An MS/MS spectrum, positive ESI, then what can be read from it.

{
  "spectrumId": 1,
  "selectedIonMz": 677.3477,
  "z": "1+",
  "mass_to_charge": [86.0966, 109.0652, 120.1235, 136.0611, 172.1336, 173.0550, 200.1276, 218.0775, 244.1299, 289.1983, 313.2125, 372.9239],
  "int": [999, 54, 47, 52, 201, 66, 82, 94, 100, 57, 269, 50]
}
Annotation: By mass alone: 172.1336 C9H18NO2+, 109.0652 C7H9O+, 86.0966 C5H12N+. Often a marker: 86.0966 (leucine or isoleucine immonium); isomers are possible. No formula scored well. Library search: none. Observed at 4.5 min.

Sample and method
Source given for the study: environmental samples
Instrument: Q Exactive
Preparation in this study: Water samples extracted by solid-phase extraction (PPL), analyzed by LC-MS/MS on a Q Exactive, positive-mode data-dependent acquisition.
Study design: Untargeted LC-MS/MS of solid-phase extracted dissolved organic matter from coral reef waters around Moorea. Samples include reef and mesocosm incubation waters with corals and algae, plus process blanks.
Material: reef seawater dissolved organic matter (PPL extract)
Setting: coral reef, Moorea
Extract: solid-phase extraction (PPL)
Title: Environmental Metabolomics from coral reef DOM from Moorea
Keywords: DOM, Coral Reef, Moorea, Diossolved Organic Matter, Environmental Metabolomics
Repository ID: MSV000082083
